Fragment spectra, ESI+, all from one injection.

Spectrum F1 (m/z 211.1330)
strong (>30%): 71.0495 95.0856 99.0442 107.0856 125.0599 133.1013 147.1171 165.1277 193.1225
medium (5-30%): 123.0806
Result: Losses from the precursor: H2O to 193.1225, CH2O2 to 165.1277, CH2O2 + H2O to 147.1171. Low-mass fragments fit 147.1171 C11H15+, 107.0856 C8H11+, 95.0856 C7H11+. tR 2.4 min.

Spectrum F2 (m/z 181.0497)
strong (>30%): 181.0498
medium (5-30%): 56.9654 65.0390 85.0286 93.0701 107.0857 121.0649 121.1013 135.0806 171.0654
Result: Low-mass fragments fit 93.0701 C7H9+, 85.0286 C4H5O2+, 65.0390 C5H5+. tR 2.4 min.

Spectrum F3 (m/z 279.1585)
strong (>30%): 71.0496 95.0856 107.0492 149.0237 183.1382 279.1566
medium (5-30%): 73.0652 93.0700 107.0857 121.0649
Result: Tentative formulas, best first: C16H23O4+ (score 0.85, explains 87%). If right, neutral C16H22O4, [M+H]+. Under C16H23O4+: assigned ions: 183.1382 C11H19O2+, 149.0237 C8H5O3+, 121.0649 C8H9O+, 107.0857 C8H11+, 107.0492 C7H7O+, 95.0856 C7H11+, 93.0700 C7H9+, 73.0652 C4H9O+, 71.0496 C4H7O+. tR 2.8 min.

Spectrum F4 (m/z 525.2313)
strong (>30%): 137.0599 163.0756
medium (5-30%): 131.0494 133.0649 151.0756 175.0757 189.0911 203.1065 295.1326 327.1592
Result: [M+H]+ of C26H36O11; a weak lead is Secoisolariciresinol monoglucoside, COc1cc(CC(CO)C(COC2OC(CO)C(O)C(O)C2O)Cc2ccc(O)c(OC)c2)ccc1O or something close to it. Likely class: Lignan glycosides. Estimated probability 0.51. tR 2.6 min.
Chance of each structure for C26H36O11 [M+H]+: Secoisolariciresinol monoglucoside, COc1cc(CC(CO)C(COC2OC(CO)C(O)C(O)C2O)Cc2ccc(O)c(OC)c2)ccc1O (0.27); other (0.73)
Peaks: 327.1592 C20H23O4+ loss of C6H14O7; 203.1065 C13H15O2+; 189.0911 C12H13O2+; 175.0757 C11H11O2+; 163.0756 C10H11O2+; 151.0756 C9H11O2+; 137.0599 C8H9O2+; 133.0649 C9H9O+; 131.0494 C9H7O+

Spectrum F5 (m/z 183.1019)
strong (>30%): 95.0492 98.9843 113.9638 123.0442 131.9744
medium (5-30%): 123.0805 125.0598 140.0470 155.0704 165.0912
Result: Likely formula C10H14O3 ([M+H]+, ion C10H15O3+). Estimated probability 0.79. tR 2.7 min.
Peaks: 165.0912 C10H13O2+ loss of H2O; 155.0704 C8H11O3+ loss of C2H4; 140.0470 C7H8O3+•; 125.0598 C7H9O2+ loss of C3H6O; 123.0442 C7H7O2+ loss of C3H8O; 95.0492 C6H7O+ loss of C4H8O2

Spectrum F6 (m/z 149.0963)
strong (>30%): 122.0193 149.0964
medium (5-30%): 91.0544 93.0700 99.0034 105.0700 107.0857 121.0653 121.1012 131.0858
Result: The ion is C10H13O+. Estimated probability 1.00. tR 2.4 min.
Peaks: 149.0964 C10H13O+ precursor; 131.0858 C10H11+ loss of H2O; 121.0653 C8H9O+ loss of C2H4; 107.0857 C8H11+ loss of C2H2O; 105.0700 C8H9+ loss of C2H4O; 93.0700 C7H9+ loss of C3H4O; 91.0544 C7H7+ loss of C3H6O

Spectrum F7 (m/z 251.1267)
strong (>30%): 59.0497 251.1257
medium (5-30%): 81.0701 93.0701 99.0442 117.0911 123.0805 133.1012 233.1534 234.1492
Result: Tentative formulas, best first: C14H19O4+ (score 0.78, explains 86%). If right, neutral C14H18O4, [M+H]+. Under C14H19O4+: peaks explained: 117.0911 C6H13O2+, 99.0442 C5H7O2+, 93.0701 C7H9+, 81.0701 C6H9+, 59.0497 C3H7O+. tR 2.4 min.

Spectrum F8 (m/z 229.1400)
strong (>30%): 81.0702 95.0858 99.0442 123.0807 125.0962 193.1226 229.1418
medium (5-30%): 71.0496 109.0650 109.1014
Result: Unknown. tR 2.4 min.

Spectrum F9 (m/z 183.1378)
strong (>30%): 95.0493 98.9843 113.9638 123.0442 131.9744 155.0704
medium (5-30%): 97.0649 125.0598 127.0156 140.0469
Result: Likely formula C11H18O2 ([M+H]+, ion C11H19O2+). Much of the strong signal is not assigned to this ion. tR 2.7 min.

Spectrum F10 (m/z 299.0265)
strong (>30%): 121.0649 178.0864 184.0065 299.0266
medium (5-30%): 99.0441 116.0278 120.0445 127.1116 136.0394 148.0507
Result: Likely formula C10H10N4O3S2 ([M+H]+, ion C10H11N4O3S2+). Estimated probability 0.85. tR 2.4 min.
Chance of each structure for C10H10N4O3S2 [M+H]+: Cc1nnc(NS(=O)(=O)c2ccc(NC=O)cc2)s1 (in silico) (0.15); other (0.85)
Peaks: 299.0266 C10H11N4O3S2+ precursor; 184.0065 C7H6NO3S+ loss of C3H5N3S; 148.0507 C7H6N3O+ loss of C3H5NO2S2; 136.0394 C7H6NO2+ loss of C3H5N3OS2; 121.0649 C8H9O+ loss of C2H2N4O2S2; 120.0445 C7H6NO+ loss of C3H5N3O2S2; 116.0278 C3H6N3S+ loss of C7H5NO3S; 99.0441 C5H7O2+ loss of C5H4N4OS2

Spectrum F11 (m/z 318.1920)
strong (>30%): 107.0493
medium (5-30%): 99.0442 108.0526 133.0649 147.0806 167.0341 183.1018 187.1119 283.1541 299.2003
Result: Likely formula C15H24O6 ([M+NH4]+, ion C15H28NO6+). Estimated probability 0.74. tR 2.8 min.
Peaks: 283.1541 C15H23O5+ loss of H2O + NH3; 187.1119 C13H15O+ loss of C2H13NO5; 183.1018 C10H15O3+ loss of C5H13NO3; 167.0341 C8H7O4+ loss of C7H21NO2; 147.0806 C10H11O+ loss of C5H17NO5; 133.0649 C9H9O+ loss of C6H19NO5; 107.0493 C7H7O+; 99.0442 C5H7O2+

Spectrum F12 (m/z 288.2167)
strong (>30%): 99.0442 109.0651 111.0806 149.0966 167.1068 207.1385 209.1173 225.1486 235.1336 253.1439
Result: Tentative composition C15H30NO4+. This scan alone may not settle the call. Estimated probability 0.76. tR 2.6 min.
Peaks: 225.1486 C13H21O3+ loss of C2H9NO; 207.1385 C13H19O2+ loss of C2H11NO2; 149.0966 C10H13O+ loss of C5H17NO3; 111.0806 C7H11O+ loss of C8H19NO3; 109.0651 C7H9O+ loss of C8H21NO3; 99.0442 C5H7O2+ loss of C10H23NO2

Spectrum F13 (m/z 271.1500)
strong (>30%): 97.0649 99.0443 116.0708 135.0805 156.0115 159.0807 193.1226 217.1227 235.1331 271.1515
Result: No confident match or formula. tR 2.4 min.

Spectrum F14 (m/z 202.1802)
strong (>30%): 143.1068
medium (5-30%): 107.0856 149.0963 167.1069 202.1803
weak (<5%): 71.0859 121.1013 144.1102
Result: Likely Hexanoylcholine, CCCCCC(=O)OCC[N+](C)(C)C (C11H24NO2, [M]+). Likely class: Organonitrogen compounds. Estimated probability 0.72. tR 2.4 min.
Chance of each structure for C11H24NO2 [M]+: Hexanoylcholine, CCCCCC(=O)OCC[N+](C)(C)C (0.72); other (0.28)
Peaks: 202.1803 C11H24NO2+ precursor; 143.1068 C8H15O2+ from *CCOC(=O)CCCCC; 107.0856 C8H11+ loss of C3H13NO2

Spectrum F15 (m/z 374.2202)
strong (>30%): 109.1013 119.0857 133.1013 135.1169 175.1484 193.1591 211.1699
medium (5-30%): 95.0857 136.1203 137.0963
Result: Low-mass fragments fit 135.1169 C10H15+, 119.0857 C9H11+, 109.1013 C8H13+, 95.0857 C7H11+. tR 2.6 min.

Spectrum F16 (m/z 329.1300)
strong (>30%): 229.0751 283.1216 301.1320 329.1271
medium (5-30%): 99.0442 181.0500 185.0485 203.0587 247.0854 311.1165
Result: Tentative formulas, best first: C21H17N2O2+ (score 0.49, explains 80%). tR 2.5 min.

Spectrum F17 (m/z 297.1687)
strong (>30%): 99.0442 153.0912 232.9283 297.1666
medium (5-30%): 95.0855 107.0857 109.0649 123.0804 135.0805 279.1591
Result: Losses from the precursor: H2O to 279.1591. Low-mass fragments fit 107.0857 C8H11+, 95.0855 C7H11+. tR 2.6 min.

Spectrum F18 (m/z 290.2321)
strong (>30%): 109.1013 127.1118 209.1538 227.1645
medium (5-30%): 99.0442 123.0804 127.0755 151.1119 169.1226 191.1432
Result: Likely formula C15H28O4 ([M+NH4]+, ion C15H32NO4+). Estimated probability 0.85. tR 2.5 min.
Peaks: 227.1645 C13H23O3+ loss of C2H9NO; 209.1538 C13H21O2+ loss of C2H11NO2; 191.1432 C13H19O+ loss of C2H13NO3; 151.1119 C10H15O+ loss of C5H17NO3; 127.1118 C8H15O+ loss of C7H17NO3; 127.0755 C7H11O2+ loss of C8H21NO2; 109.1013 C8H13+ loss of C7H19NO4; 99.0442 C5H7O2+ loss of C10H25NO2

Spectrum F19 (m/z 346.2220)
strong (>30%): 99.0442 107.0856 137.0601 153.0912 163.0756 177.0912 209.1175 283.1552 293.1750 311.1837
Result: Likely formula C17H28O6 ([M+NH4]+, ion C17H32NO6+). Estimated probability 0.85. tR 2.7 min.
Peaks: 311.1837 C17H27O5+ loss of H2O + NH3; 293.1750 C17H25O4+ loss of 2 H2O + NH3; 283.1552 C15H23O5+ loss of C2H9NO; 177.0912 C11H13O2+ loss of C6H19NO4; 163.0756 C10H11O2+ loss of C7H21NO4; 153.0912 C9H13O2+ loss of C8H19NO4; 137.0601 C8H9O2+; 107.0856 C8H11+; 99.0442 C5H7O2+

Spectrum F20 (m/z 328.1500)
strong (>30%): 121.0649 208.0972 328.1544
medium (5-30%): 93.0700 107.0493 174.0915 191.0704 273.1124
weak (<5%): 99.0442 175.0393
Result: Low-mass fragments fit 93.0700 C7H9+. Tentative formulas, best first: C14H22N3O6+ (score 0.35, explains 100%). tR 2.4 min.

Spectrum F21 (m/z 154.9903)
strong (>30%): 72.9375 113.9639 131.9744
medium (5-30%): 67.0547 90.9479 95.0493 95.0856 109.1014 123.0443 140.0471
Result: Likely iron adduct ion: FeC4H7N2O+. Estimated probability 0.96. tR 2.4 min.

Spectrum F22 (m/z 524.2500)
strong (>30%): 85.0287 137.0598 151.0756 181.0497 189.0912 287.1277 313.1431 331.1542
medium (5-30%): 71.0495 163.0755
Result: [M+NH4]+ of C26H34O10; a weak lead is COc1ccc(C2Oc3c(OC)cc(CCCO)cc3C2COC2OC(C)C(O)C(O)C2O)cc1O or something close to it. Likely class: 2-arylbenzofuran flavonoids. Estimated probability 0.52. tR 2.8 min.
Chance of each structure for C26H34O10 [M+NH4]+: Icariside E4, COc1cc(C2Oc3c(OC)cc(CCCO)cc3C2CO)ccc1OC1OC(C)C(O)C(O)C1O (0.30); Dihydrodehydrodiconiferyl alcohol 9-O-, COc1cc(C2Oc3c(OC)cc(CCCO)cc3C2COC2OC(C)C(O)C(O)C2O)ccc1O (0.07); COc1ccc(C2Oc3c(OC)cc(CCCO)cc3C2COC2OC(C)C(O)C(O)C2O)cc1O (0.03); other (0.60)
Peaks: 331.1542 C19H23O5+ loss of C7H15NO5; 313.1431 C19H21O4+; 287.1277 C17H19O4+; 189.0912 C12H13O2+; 181.0497 C9H9O4+; 163.0755 C10H11O2+; 151.0756 C9H11O2+; 137.0598 C8H9O2+; 85.0287 C4H5O2+; 71.0495 C4H7O+

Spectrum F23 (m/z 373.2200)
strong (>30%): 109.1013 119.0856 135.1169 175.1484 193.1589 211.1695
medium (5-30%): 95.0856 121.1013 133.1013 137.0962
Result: Likely formula C19H32O7 ([M+H]+, ion C19H33O7+). Estimated probability 0.98. tR 2.7 min.
Chance of each structure for C19H32O7 [M+H]+: CC1=CC(=O)CC(C)(C)C1CCC(C)OC1OC(CO)C(O)C(O)C1O (0.12); other (0.88)
Peaks: 211.1695 C13H23O2+ loss of C6H10O5; 193.1589 C13H21O+ loss of C6H12O6; 175.1484 C13H19+ loss of C6H14O7; 137.0962 C9H13O+; 135.1169 C10H15+; 119.0856 C9H11+; 109.1013 C8H13+; 95.0856 C7H11+

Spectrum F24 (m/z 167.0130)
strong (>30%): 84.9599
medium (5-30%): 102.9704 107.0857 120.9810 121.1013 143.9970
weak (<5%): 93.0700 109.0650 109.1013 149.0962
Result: Likely inorganic or metal-containing ion. Estimated probability 0.80. tR 2.7 min.

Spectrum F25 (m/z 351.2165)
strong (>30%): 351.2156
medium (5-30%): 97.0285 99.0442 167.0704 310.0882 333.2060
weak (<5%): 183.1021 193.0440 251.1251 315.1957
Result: The ion is C20H31O5+. This scan alone may not settle the call. Estimated probability 0.98. tR 2.7 min.
Peaks: 351.2156 C20H31O5+ precursor; 333.2060 C20H29O4+ loss of H2O; 315.1957 C20H27O3+ loss of 2 H2O; 183.1021 C10H15O3+ loss of C10H16O2; 167.0704 C9H11O3+ loss of C11H20O2; 99.0442 C5H7O2+; 97.0285 C5H5O2+

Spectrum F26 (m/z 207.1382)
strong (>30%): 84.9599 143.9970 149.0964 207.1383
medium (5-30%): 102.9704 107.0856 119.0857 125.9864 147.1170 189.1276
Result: Likely formula C13H18O2 ([M+H]+, ion C13H19O2+). tR 2.7 min.

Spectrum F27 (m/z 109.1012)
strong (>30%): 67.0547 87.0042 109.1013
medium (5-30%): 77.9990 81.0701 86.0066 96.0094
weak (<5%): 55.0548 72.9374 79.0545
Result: The ion is C8H13+. tR 2.5 min.

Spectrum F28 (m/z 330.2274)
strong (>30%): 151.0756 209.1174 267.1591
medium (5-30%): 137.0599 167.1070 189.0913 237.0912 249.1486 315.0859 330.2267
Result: Likely formula C17H28O5 ([M+NH4]+, ion C17H32NO5+). Estimated probability 0.80. tR 2.7 min.
Chance of each structure for C17H28O5 [M+NH4]+: Arteether, CCOC1OC2OC3(C)CCC4C(C)CCC(C1C)C24OO3 (0.21); other (0.79)
Peaks: 330.2267 C17H32NO5+ precursor; 267.1591 C15H23O4+ loss of C2H9NO; 249.1486 C15H21O3+ loss of C2H11NO2; 167.1070 C10H15O2+ loss of C7H17NO3; 151.0756 C9H11O2+ loss of C8H21NO3; 137.0599 C8H9O2+ loss of C9H23NO3

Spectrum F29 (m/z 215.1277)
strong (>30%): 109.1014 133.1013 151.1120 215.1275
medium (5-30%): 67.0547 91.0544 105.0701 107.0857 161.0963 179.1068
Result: Tentatively the lipid FA 11:2;O2 (C11H18O4, [M+H]+). Estimated probability 0.60. tR 2.7 min.
Peaks: 215.1275 C11H19O4+ precursor; 179.1068 C11H15O2+ loss of 2 H2O; 161.0963 C11H13O+ loss of 3 H2O; 151.1120 C10H15O+ loss of CH2O2 + H2O; 109.1014 C8H13+ loss of C3H6O4; 107.0857 C8H11+ loss of C3H8O4; 105.0701 C8H9+ loss of C3H10O4; 91.0544 C7H7+ loss of C4H12O4; 67.0547 C5H7+ loss of C6H12O4

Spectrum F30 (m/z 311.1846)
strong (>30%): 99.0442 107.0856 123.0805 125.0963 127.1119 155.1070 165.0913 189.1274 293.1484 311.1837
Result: Tentative composition C17H27O5+. Estimated probability 0.87. tR 2.4 min.
Peaks: 311.1837 C17H27O5+ precursor; 189.1274 C13H17O+ loss of C4H10O4; 165.0913 C10H13O2+ loss of C7H14O3; 155.1070 C9H15O2+ loss of C8H12O3; 127.1119 C8H15O+ loss of C9H12O4; 107.0856 C8H11+; 99.0442 C5H7O2+

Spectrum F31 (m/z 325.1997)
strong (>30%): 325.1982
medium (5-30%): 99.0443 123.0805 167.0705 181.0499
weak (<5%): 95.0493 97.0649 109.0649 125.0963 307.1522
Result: Tentative formulas, best first: C18H29O5+ (score 0.85, explains 91%). Under C18H29O5+: fragment formulas: 181.0499 C9H9O4+, 167.0705 C9H11O3+, 109.0649 C7H9O+, 99.0443 C5H7O2+, 97.0649 C6H9O+, 95.0493 C6H7O+. tR 2.5 min.

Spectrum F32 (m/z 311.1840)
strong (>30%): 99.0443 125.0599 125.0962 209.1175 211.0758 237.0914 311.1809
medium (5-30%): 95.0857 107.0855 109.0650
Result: Low-mass fragments fit 107.0855 C8H11+, 95.0857 C7H11+. tR 2.7 min.

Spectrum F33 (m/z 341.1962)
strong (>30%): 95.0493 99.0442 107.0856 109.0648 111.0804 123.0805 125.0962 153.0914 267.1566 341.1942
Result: Tentative composition C18H29O6+. This scan alone may not settle the call. Estimated probability 0.75. tR 2.7 min.
Peaks: 341.1942 C18H29O6+ precursor; 153.0914 C9H13O2+ loss of C9H16O4; 111.0804 C7H11O+; 109.0648 C7H9O+; 107.0856 C8H11+; 99.0442 C5H7O2+; 95.0493 C6H7O+

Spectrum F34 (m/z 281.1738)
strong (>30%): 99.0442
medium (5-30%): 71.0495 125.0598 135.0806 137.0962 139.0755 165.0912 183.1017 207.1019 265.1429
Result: Likely formula C16H24O4 ([M+H]+, ion C16H25O4+). Estimated probability 0.84. tR 2.7 min.
Chance of each structure for C16H24O4 [M+H]+: 2,7,13,18-tetraoxatetracyclo[10.8.0.03,8.014,19]icos-9-ene, C1=CC2OCCCC2OC2CC3OCCCC3OC2C1 (0.09); 2,7,12,17-tetraoxatetracyclo[9.9.0.03,8.013,18]icos-4-ene, C1=CC2OC3CCC4OCCCC4OC3CCC2OC1 (0.06); other (0.85)
Peaks: 265.1429 C15H21O4+ loss of CH4; 207.1019 C12H15O3+ loss of C4H10O; 183.1017 C10H15O3+ loss of C6H10O; 165.0912 C10H13O2+ loss of C6H12O2; 139.0755 C8H11O2+ loss of C8H14O2; 137.0962 C9H13O+ loss of C7H12O3; 135.0806 C9H11O+ loss of C7H14O3; 125.0598 C7H9O2+ loss of C9H16O2; 99.0442 C5H7O2+ loss of C11H18O2; 71.0495 C4H7O+

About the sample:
Organism: Homo sapiens
MS platform: Q Exactive
Clinical group: healthy
Extract: ethanol-water (9:1)
Material: vagina
Method: C18 positive ESI, Q Exactive
Title: Amerindians UrbanizationGradient
